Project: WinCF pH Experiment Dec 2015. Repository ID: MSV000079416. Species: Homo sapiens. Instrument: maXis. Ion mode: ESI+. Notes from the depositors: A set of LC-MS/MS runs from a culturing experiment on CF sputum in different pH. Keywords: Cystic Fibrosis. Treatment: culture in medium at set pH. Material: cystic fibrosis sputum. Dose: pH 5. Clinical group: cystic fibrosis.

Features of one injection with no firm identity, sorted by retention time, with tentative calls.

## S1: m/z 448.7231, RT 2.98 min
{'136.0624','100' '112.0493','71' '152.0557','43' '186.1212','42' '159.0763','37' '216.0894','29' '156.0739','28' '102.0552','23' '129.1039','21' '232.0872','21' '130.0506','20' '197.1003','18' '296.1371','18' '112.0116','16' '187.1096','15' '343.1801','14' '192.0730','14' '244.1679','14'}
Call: Low-mass fragments fit 112.0493 C4H6N3O+, 102.0552 C4H8NO2+.

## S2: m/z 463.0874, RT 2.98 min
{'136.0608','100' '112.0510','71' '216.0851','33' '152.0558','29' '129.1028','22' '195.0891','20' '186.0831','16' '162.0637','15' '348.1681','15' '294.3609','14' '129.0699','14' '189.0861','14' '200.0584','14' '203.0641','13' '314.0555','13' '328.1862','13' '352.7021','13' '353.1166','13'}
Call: Low-mass fragments fit 129.1028 C6H13N2O+, 129.0699 C10H9+.

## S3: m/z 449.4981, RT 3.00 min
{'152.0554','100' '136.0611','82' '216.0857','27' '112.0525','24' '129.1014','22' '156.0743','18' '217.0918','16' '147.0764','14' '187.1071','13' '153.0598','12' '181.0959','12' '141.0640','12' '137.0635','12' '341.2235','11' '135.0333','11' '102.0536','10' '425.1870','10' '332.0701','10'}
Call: Low-mass fragments fit 102.0536 C4H8NO2+.
